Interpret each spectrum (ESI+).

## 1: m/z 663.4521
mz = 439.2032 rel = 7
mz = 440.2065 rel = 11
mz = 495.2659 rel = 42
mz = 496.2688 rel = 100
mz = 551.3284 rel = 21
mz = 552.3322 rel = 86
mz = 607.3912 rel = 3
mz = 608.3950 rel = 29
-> Tentatively Tris(2,4-di-tert-butylphenyl)phosphate, CC(C)(C)c1ccc(OP(=O)(Oc2ccc(C(C)(C)C)cc2C(C)(C)C)Oc2ccc(C(C)(C)C)cc2C(C)(C)C)c(C(C)(C)C)c1 (C42H63O4P, [M+H]+). RT = 21.0 min

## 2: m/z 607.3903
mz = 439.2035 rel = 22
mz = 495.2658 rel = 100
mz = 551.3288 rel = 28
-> Ion C38H56O4P+, likely [M+H]+ of C38H55O4P; structure open. Likely class: Organic phosphoric acids and derivatives. RT = 21.0 min.
Candidates for C38H55O4P [M+H]+, with the chance of each: 16% CC(C)(C)c1ccc(OP(=O)(Oc2ccc(C(C)(C)C)cc2C(C)(C)C)Oc2ccc(C(C)(C)C)cc2C(C)(C)C)cc1 (in silico); 4% (2-tert-butylphenyl) bis(2,4-ditert-butylphenyl) phosphate, CC(C)(C)c1ccc(OP(=O)(Oc2ccccc2C(C)(C)C)Oc2ccc(C(C)(C)C)cc2C(C)(C)C)c(C(C)(C)C)c1; 80% something else
Annotated peaks: 439.2035 C26H32O4P+; 495.2658 C30H40O4P+; 551.3288 C34H48O4P+ (C4H8 lost)

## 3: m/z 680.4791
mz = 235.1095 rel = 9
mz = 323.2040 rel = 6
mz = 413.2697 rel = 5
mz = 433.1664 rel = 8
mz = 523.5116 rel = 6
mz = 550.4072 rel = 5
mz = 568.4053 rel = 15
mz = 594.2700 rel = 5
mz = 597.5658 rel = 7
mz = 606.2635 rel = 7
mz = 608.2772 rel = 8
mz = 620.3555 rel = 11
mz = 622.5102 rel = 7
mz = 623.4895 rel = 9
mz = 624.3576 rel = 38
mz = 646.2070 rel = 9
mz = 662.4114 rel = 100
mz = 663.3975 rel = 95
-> Best ion formula, uncertain: C42H67NO4P+. Another ion of the same compound would help confirm this. Some main peaks are unassigned, so the spectrum may be mixed. RT = 21.0 min

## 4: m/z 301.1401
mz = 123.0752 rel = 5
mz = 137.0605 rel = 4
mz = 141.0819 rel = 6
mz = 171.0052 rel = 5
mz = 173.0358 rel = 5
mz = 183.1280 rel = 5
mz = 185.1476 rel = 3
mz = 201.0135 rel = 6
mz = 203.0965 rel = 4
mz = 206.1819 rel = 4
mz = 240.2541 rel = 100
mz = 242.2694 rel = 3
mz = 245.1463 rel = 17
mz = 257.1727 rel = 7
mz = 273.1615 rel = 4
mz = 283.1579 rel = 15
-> Composition C16H22NaO4+; not identified further. Another ion of the same compound would help confirm this. RT = 21.2 min

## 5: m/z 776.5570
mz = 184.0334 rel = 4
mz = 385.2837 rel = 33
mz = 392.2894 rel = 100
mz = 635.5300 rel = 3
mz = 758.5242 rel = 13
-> Composition C45H79NO7P+; not identified further. RT = 21.4 min

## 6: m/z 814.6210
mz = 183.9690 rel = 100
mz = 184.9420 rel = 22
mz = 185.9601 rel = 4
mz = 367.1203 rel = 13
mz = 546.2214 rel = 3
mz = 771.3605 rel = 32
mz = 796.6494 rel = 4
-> Best ion formula, uncertain: C46H87NO8P+. What was isolated is the M+2 isotope of that ion. RT = 21.4 min

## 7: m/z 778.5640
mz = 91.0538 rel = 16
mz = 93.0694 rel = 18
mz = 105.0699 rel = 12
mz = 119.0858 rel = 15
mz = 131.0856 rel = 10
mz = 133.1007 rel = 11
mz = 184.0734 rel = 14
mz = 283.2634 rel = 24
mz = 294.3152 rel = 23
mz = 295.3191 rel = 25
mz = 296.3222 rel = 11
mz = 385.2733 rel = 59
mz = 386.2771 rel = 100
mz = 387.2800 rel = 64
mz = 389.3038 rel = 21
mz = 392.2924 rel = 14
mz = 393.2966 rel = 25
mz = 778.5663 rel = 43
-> By mass alone: 133.1007 C10H13+, 131.0856 C10H11+, 119.0858 C9H11+, 105.0699 C8H9+, 93.0694 C7H9+, 91.0538 C7H7+. Often a marker: 91.0538 (benzyl or tropylium); isomers are possible. No confident formula. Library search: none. RT = 21.4 min

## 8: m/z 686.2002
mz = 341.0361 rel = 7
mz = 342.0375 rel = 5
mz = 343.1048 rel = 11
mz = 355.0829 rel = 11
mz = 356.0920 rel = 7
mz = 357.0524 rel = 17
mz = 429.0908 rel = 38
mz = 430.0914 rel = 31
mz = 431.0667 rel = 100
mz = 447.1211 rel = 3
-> Likely siloxane background ion. This scan alone may not settle the call. RT = 21.6 min

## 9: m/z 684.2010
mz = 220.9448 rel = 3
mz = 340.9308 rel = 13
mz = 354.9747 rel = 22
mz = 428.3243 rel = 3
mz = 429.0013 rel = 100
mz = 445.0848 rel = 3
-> Likely siloxane background ion. This scan alone may not settle the call. RT = 21.7 min

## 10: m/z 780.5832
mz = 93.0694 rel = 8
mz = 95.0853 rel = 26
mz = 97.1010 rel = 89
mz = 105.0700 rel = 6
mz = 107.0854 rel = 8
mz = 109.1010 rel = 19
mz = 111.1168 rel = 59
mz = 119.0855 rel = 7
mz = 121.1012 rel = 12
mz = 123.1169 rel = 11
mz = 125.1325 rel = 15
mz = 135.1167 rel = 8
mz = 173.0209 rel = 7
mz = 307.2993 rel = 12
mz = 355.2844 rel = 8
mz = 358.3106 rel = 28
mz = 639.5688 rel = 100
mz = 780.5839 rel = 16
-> By mass alone: 135.1167 C10H15+, 125.1325 C9H17+, 123.1169 C9H15+, 121.1012 C9H13+, 119.0855 C9H11+, 111.1168 C8H15+, 109.1010 C8H13+, 107.0854 C8H11+, 105.0700 C8H9+, 97.1010 C7H13+, 95.0853 C7H11+, 93.0694 C7H9+. No confident formula. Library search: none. RT = 21.7 min

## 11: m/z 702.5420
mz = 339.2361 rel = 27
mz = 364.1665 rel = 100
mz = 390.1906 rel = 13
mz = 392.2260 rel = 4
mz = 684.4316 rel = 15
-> Composition C39H77NO7P+; not identified further. This scan alone may not settle the call. RT = 21.8 min

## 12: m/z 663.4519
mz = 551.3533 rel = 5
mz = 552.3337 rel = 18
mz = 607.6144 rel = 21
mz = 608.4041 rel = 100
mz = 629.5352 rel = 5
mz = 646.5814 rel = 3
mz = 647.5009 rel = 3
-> Composition C42H64O4P+; not identified further. This scan alone may not settle the call. RT = 21.8 min

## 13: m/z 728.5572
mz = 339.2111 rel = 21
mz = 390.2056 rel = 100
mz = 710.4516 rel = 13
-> Best ion formula, uncertain: C41H79NO7P+. RT = 21.9 min

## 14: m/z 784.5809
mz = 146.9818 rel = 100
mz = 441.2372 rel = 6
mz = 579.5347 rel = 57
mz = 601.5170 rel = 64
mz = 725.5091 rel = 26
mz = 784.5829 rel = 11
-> Best ion formula, uncertain: C42H84NNaO8P+. Likely class: Glycerophospholipids. RT = 21.9 min.
Annotated peaks: 146.9818 C2H5NaO4P+; 441.2372 C21H39NaO6P+; 725.5091 C39H75NaO8P+ (C3H9N lost); 784.5829 precursor

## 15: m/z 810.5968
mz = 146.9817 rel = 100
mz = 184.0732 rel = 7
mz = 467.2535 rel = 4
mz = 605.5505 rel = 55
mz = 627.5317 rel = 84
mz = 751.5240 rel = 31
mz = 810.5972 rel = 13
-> Composition C44H86NNaO8P+; not identified further. This scan alone may not settle the call. RT = 22.0 min.
Annotated peaks: 146.9817 C2H5NaO4P+; 467.2535 C23H41NaO6P+; 751.5240 C41H77NaO8P+ (C3H9N lost); 810.5972 precursor

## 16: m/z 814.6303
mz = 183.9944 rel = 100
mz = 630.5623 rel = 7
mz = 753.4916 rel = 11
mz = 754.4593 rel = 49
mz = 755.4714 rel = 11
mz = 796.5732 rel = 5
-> Ion C46H89NO8P+, likely [M+H]+ of C46H88NO8P; structure open. Likely class: Glycerophospholipids. This scan alone may not settle the call. RT = 22.1 min.
Annotated peaks: 630.5623 C44H72NO+

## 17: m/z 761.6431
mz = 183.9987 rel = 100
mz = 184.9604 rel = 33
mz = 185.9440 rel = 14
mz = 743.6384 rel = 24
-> Best ion formula, uncertain: C43H88N2O6P+. What was isolated is the M+2 isotope of that ion. RT = 22.1 min

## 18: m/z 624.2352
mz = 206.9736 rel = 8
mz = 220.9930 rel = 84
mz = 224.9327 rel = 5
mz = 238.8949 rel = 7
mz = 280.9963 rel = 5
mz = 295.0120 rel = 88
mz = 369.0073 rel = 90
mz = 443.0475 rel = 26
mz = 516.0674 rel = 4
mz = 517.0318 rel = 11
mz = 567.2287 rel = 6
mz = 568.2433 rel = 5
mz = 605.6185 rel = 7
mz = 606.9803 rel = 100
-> Likely siloxane background ion. This scan alone may not settle the call. RT = 22.1 min

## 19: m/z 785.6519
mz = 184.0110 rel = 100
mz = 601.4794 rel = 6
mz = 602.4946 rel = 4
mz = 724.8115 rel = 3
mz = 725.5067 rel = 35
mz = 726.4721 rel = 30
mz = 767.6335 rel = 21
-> Best ion formula, uncertain: C45H90N2O6P+. This scan alone may not settle the call. RT = 22.1 min

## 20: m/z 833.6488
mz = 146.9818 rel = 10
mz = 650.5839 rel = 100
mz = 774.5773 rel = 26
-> Probably SM 42:3;O2, C47H91N2O6P, as [M+Na]+. RT = 22.2 min.
Annotated peaks: 146.9818 C2H5NaO4P+; 774.5773 C44H82NNaO6P+ (C3H9N lost)

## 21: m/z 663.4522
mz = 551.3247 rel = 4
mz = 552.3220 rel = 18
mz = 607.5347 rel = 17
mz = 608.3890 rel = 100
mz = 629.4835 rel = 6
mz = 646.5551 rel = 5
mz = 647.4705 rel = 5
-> Composition C42H64O4P+; not identified further. This scan alone may not settle the call. Some main peaks are unassigned, so the spectrum may be mixed. RT = 22.2 min

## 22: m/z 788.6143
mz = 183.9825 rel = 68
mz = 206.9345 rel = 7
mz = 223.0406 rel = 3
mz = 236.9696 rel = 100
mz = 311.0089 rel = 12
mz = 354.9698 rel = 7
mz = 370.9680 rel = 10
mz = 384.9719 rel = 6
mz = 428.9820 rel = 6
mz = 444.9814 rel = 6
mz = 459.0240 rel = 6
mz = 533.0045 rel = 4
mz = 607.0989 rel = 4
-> Best ion formula, uncertain: C44H87NO8P+. Some main peaks are unassigned, so the spectrum may be mixed. RT = 22.3 min

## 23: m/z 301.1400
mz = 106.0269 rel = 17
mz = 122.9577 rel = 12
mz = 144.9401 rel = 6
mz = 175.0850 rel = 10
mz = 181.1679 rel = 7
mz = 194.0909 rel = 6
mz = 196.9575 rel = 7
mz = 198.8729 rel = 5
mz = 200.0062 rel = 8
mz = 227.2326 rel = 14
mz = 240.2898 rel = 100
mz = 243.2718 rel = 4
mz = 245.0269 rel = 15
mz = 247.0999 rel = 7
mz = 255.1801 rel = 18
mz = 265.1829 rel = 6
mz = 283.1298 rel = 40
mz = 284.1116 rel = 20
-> Composition C16H22NaO4+; not identified further. Another ion of the same compound would help confirm this. RT = 22.3 min

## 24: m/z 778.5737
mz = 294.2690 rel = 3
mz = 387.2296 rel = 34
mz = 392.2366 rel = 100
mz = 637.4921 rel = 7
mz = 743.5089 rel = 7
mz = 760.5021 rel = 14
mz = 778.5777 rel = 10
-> Composition C45H81NO7P+; not identified further. Likely class: Glycerophospholipids. This scan alone may not settle the call. RT = 22.4 min.
Annotated peaks: 387.2296 C20H36O5P+; 778.5777 precursor

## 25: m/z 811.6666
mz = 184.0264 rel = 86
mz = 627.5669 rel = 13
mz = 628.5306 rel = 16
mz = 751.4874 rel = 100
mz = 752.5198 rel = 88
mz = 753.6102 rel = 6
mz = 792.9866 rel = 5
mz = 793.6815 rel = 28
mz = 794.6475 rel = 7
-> Best ion formula, uncertain: C47H92N2O6P+. This scan alone may not settle the call. Some main peaks are unassigned, so the spectrum may be mixed. RT = 22.5 min

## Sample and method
Species: Homo sapiens
Instrument: LTQ Velos ETD
Run details: material: cerebrospinal fluid; clinical group: undiagnosed disease patient or family member; method: lipidomics LC-MS/MS positive mode
Title: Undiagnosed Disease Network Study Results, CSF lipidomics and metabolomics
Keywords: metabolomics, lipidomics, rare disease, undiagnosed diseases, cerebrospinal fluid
